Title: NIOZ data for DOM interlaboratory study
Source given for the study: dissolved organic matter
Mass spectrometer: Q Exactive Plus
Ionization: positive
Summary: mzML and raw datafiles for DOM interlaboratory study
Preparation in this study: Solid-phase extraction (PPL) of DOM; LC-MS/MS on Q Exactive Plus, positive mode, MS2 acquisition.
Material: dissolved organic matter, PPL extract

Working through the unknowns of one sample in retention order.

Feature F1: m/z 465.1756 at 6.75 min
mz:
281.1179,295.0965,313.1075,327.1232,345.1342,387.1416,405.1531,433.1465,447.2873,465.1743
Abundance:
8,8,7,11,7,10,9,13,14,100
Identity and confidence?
Tentative composition C23H29O10+. Estimated probability 0.89.
Peaks: 281.1179 C18H17O3+ | 313.1075 C18H17O5+ | 327.1232 C19H19O5+ | 345.1342 C19H21O6+ | 465.1743 precursor

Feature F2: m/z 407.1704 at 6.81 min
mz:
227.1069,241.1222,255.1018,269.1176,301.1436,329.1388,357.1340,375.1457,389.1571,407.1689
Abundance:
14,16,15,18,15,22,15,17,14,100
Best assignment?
Likely formula C21H26O8 ([M+H]+, ion C21H27O8+). Estimated probability 0.89.
Peaks: 227.1069 C15H15O2+ | 241.1222 C16H17O2+ | 255.1018 C16H15O3+ | 269.1176 C17H17O3+ | 301.1436 C18H21O4+ | 329.1388 C19H21O5+ loss of C2H6O3 | 357.1340 C20H21O6+ loss of CH6O2 | 375.1457 C20H23O7+ loss of CH4O | 407.1689 precursor

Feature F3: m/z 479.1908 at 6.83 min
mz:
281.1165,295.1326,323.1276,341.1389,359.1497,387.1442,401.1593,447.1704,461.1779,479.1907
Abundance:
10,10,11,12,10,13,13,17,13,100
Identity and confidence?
Tentative composition C24H31O10+. Estimated probability 0.83.
Peaks: 341.1389 C20H21O5+ | 359.1497 C20H23O6+ | 387.1442 C21H23O7+ loss of C3H8O3 | 479.1907 precursor

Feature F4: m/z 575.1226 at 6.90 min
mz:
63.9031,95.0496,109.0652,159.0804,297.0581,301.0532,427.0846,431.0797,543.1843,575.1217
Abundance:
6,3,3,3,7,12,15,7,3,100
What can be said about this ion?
Low-mass fragments fit 109.0652 C7H9O+, 95.0496 C6H7O+.

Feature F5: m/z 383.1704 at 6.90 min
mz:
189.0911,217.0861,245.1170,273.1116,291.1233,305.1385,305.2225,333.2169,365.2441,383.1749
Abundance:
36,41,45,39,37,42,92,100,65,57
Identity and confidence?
Not annotated.

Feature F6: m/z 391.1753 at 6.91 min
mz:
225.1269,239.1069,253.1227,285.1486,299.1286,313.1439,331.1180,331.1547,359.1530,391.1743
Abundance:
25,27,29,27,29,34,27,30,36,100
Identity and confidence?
Likely formula C21H26O7 ([M+H]+, ion C21H27O7+). Estimated probability 0.87.
Peaks: 239.1069 C16H15O2+ | 253.1227 C17H17O2+ | 285.1486 C18H21O3+ | 299.1286 C18H19O4+ loss of C3H8O3 | 313.1439 C19H21O4+ loss of C2H6O3 | 331.1180 C18H19O6+ loss of C3H8O | 331.1547 C19H23O5+ loss of C2H4O2 | 391.1743 precursor

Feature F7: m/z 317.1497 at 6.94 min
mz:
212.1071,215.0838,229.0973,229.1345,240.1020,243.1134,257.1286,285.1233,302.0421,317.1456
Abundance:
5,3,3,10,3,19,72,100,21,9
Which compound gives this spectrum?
Likely formula C17H20N2O4 ([M+H]+, ion C17H21N2O4+). Estimated probability 0.83.
Peaks: 212.1071 C14H14NO+ | 229.1345 C14H17N2O+ loss of C3H4O3 | 243.1134 C14H15N2O2+ loss of C3H6O2 | 257.1286 C15H17N2O2+ loss of C2H4O2 | 285.1233 C16H17N2O3+ loss of CH4O

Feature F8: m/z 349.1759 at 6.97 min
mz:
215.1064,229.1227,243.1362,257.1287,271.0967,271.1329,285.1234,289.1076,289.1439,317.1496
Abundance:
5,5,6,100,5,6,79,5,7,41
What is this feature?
Tentative composition C18H25N2O5+. Estimated probability 0.68.
Peaks: 215.1064 C14H15O2+ | 229.1227 C15H17O2+ | 257.1287 C15H17N2O2+ loss of C3H8O3 | 271.0967 C16H15O4+ loss of C2H10N2O | 271.1329 C17H19O3+ loss of CH6N2O2 | 285.1234 C16H17N2O3+ loss of C2H8O2 | 289.1076 C16H17O5+ loss of C2H8N2 | 289.1439 C17H21O4+ loss of CH4N2O | 317.1496 C17H21N2O4+ loss of CH4O

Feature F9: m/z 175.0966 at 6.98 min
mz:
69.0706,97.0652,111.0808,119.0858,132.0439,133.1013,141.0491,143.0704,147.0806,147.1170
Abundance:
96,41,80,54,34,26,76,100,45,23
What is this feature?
Composition C8H15O4+; not identified further.

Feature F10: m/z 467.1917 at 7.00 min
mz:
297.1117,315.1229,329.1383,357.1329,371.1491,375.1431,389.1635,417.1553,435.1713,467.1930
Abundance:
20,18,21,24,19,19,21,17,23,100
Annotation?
Tentative composition C23H31O10+.

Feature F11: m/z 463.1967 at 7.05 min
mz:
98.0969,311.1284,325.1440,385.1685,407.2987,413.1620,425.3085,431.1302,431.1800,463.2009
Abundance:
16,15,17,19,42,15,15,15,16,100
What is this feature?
Low-mass fragments fit 98.0969 C6H12N+.

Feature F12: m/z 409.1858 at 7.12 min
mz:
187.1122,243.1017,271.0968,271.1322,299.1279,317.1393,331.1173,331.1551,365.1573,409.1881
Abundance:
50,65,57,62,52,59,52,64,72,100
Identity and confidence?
Likely formula C21H28O8 ([M+H]+, ion C21H29O8+). Estimated probability 0.95.
Peaks: 187.1122 C13H15O+ | 243.1017 C15H15O3+ | 299.1279 C18H19O4+ | 317.1393 C18H21O5+ loss of C3H8O3 | 331.1551 C19H23O5+ loss of C2H6O3 | 409.1881 precursor

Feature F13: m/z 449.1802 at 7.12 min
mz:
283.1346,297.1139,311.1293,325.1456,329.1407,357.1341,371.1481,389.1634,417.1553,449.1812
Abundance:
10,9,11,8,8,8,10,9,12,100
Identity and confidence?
Likely metal adduct ion. Estimated probability 0.62.

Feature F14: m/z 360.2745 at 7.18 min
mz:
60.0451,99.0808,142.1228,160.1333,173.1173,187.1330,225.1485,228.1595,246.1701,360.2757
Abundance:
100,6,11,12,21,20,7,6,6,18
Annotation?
Likely formula C19H37NO5 ([M+H]+, ion C19H38NO5+). Estimated probability 0.86.
Peaks: 60.0451 C2H6NO+ | 99.0808 C6H11O+ | 142.1228 C8H16NO+ | 160.1333 C8H18NO2+ | 173.1173 C9H17O3+ | 187.1330 C10H19O3+ | 228.1595 C12H22NO3+ | 246.1701 C12H24NO4+ | 360.2757 precursor

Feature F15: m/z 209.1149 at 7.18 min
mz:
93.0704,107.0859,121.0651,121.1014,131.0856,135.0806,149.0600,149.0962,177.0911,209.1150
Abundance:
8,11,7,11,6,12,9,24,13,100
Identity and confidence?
Likely formula C10H18O3 ([M+Na]+, ion C10H18NaO3+). Estimated probability 0.74.
Peaks: 93.0704 C7H9+ | 107.0859 C8H11+ | 121.0651 C8H9O+ loss of C2H9NaO2 | 121.1014 C9H13+ loss of CH5NaO3 | 131.0856 C10H11+ loss of H7NaO3 | 135.0806 C9H11O+ loss of CH7NaO2 | 149.0962 C10H13O+ loss of H5NaO2 | 209.1150 precursor

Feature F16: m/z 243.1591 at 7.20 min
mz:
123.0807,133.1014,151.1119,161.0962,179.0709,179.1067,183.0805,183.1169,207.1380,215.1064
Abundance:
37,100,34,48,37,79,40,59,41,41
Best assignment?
Likely formula C13H22O4 ([M+H]+, ion C13H23O4+). Estimated probability 0.85.
Peaks: 123.0807 C8H11O+ | 133.1014 C10H13+ | 151.1119 C10H15O+ loss of C3H8O3 | 161.0962 C11H13O+ loss of C2H10O3 | 179.1067 C11H15O2+ loss of C2H8O2 | 207.1380 C13H19O2+ loss of 2 H2O

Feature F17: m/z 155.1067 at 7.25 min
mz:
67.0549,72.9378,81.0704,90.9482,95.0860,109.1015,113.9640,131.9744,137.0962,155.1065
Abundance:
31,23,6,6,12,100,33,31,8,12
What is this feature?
Likely formula C9H14O2 ([M+H]+, ion C9H15O2+). Estimated probability 0.87.
Peaks: 67.0549 C5H7+ loss of C4H8O2 | 81.0704 C6H9+ loss of C3H6O2 | 95.0860 C7H11+ loss of C2H4O2 | 109.1015 C8H13+ loss of CH2O2 | 137.0962 C9H13O+ loss of H2O | 155.1065 precursor

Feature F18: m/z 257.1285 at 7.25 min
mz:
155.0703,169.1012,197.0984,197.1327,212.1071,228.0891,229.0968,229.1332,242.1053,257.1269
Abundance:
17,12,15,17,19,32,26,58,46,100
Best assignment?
Precursor loses CO to 229.1332, C2H4 to 229.0968, CH3NO to 212.1071. Low-mass fragments fit 169.1012 C13H13+.

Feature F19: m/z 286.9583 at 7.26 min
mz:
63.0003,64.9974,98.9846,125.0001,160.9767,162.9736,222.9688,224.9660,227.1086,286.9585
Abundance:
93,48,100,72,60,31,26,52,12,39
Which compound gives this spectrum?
Tentative composition C6H13Cl3O4P+. The selected precursor is its M+2 isotope peak. Estimated probability 0.85.

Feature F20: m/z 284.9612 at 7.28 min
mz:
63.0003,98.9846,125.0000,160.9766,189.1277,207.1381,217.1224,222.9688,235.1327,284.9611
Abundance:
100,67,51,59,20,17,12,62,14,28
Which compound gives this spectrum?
[M+H]+ of C6H12Cl3O4P, probably Tris(2-chloroethyl) phosphate, O=P(OCCCl)(OCCCl)OCCCl. Estimated probability 0.71.
Chance of each structure for C6H12Cl3O4P [M+H]+: Tris(2-chloroethyl) phosphate, O=P(OCCCl)(OCCCl)OCCCl, p=0.71 | none of these, p=0.29

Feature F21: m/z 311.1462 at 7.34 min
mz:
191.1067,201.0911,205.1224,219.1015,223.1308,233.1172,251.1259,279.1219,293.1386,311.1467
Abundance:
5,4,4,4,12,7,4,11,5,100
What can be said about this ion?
Precursor loses C2H4O2 to 251.1259. Tentative formulas, best first: C14H24NaO6+ 0.25.

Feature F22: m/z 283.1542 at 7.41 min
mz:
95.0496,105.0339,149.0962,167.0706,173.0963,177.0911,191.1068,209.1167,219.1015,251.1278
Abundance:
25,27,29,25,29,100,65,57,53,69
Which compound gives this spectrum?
Likely formula C15H22O5 ([M+H]+, ion C15H23O5+). Estimated probability 0.87.
Peaks: 95.0496 C6H7O+ | 105.0339 C7H5O+ | 149.0962 C10H13O+ | 167.0706 C9H11O3+ | 173.0963 C12H13O+ | 177.0911 C11H13O2+ | 191.1068 C12H15O2+ loss of C3H8O3 | 219.1015 C13H15O3+ loss of C2H8O2 | 251.1278 C14H19O4+ loss of CH4O

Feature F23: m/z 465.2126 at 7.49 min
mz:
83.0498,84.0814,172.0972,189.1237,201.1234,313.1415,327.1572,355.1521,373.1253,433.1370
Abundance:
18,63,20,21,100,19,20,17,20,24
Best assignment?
Low-mass fragments fit 172.0972 C8H14NO3+, 84.0814 C5H10N+, 83.0498 C5H7O+. Often a marker: 84.0814 (lysine or pipecolate immonium); isomers are possible.

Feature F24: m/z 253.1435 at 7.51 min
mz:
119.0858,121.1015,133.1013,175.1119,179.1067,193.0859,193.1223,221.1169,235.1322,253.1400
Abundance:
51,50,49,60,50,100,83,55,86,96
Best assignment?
Precursor loses CH4O to 221.1169, C2H4O2 to 193.1223, C5H8O4 to 121.1015. Low-mass fragments fit 133.1013 C10H13+, 121.1015 C9H13+, 119.0858 C9H11+.

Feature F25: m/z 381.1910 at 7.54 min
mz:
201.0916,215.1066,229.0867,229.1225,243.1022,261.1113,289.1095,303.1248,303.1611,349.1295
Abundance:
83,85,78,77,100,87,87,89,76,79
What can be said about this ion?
Likely formula C20H28O7 ([M+H]+, ion C20H29O7+). Estimated probability 0.94.
Peaks: 201.0916 C13H13O2+ | 215.1066 C14H15O2+ | 229.1225 C15H17O2+

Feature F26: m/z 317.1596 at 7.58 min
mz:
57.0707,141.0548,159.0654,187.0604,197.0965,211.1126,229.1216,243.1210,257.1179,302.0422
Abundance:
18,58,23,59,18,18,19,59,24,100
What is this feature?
Low-mass fragments fit 141.0548 C7H9O3+.

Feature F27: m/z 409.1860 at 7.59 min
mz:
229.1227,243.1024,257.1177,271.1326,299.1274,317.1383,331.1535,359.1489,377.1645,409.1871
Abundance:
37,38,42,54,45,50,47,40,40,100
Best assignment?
Likely formula C21H28O8 ([M+H]+, ion C21H29O8+). Estimated probability 0.92.
Peaks: 229.1227 C15H17O2+ | 243.1024 C15H15O3+ | 257.1177 C16H17O3+ | 317.1383 C18H21O5+ loss of C3H8O3 | 359.1489 C20H23O6+ loss of CH6O2 | 409.1871 precursor

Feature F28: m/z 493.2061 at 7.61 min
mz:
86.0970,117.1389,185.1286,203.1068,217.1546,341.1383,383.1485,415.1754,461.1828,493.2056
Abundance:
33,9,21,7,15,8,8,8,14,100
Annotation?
Low-mass fragments fit 117.1389 C6H17N2+, 86.0970 C5H12N+. Often a marker: 86.0970 (leucine or isoleucine immonium); isomers are possible.

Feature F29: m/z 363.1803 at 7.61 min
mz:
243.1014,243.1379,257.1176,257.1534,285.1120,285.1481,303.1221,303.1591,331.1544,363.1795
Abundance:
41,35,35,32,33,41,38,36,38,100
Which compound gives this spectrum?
Likely formula C20H26O6 ([M+H]+, ion C20H27O6+). Estimated probability 0.89.
Peaks: 243.1014 C15H15O3+ | 243.1379 C16H19O2+ | 257.1176 C16H17O3+ | 257.1534 C17H21O2+ | 303.1591 C18H23O4+ loss of C2H4O2 | 331.1544 C19H23O5+ loss of CH4O | 363.1795 precursor

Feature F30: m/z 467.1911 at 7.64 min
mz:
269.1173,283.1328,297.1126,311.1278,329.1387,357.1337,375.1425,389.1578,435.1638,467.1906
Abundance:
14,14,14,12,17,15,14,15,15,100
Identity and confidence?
Tentative composition C23H31O10+. Estimated probability 0.87.
Peaks: 269.1173 C17H17O3+ | 283.1328 C18H19O3+ | 329.1387 C19H21O5+ | 357.1337 C20H21O6+ | 467.1906 precursor

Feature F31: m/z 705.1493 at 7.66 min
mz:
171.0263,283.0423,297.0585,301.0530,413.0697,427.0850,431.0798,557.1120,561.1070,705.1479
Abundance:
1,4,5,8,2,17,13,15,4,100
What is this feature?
Tentative composition C26H34NaO21+. Estimated probability 0.66.
Peaks: 171.0263 C5H8NaO5+ | 297.0585 C11H14NaO8+ | 301.0530 C10H14NaO9+ | 413.0697 C15H18NaO12+ | 427.0850 C16H20NaO12+ | 431.0798 C15H20NaO13+ | 557.1120 C21H26NaO16+ | 561.1070 C20H26NaO17+ | 705.1479 precursor

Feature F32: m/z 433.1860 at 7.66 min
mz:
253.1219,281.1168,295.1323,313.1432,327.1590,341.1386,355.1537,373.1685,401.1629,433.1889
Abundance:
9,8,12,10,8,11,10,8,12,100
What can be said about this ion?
Likely formula C23H28O8 ([M+H]+, ion C23H29O8+).

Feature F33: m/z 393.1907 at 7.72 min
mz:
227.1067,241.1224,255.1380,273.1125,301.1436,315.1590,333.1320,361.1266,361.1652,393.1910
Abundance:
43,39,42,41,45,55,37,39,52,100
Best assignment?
Likely formula C21H28O7 ([M+H]+, ion C21H29O7+). Estimated probability 0.87.
Peaks: 227.1067 C15H15O2+ | 241.1224 C16H17O2+ | 255.1380 C17H19O2+ | 273.1125 C16H17O4+ | 301.1436 C18H21O4+ loss of C3H8O3 | 361.1652 C20H25O6+ loss of CH4O | 393.1910 precursor

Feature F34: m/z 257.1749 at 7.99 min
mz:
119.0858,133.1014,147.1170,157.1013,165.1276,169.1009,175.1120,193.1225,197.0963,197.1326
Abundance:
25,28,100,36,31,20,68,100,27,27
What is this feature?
Likely formula C14H24O4 ([M+H]+, ion C14H25O4+). Estimated probability 0.82.
Peaks: 119.0858 C9H11+ | 133.1014 C10H13+ | 147.1170 C11H15+ | 157.1013 C12H13+ | 165.1276 C11H17O+ loss of C3H8O3 | 169.1009 C13H13+ loss of CH12O4 | 175.1120 C12H15O+ loss of C2H10O3 | 193.1225 C12H17O2+ loss of C2H8O2
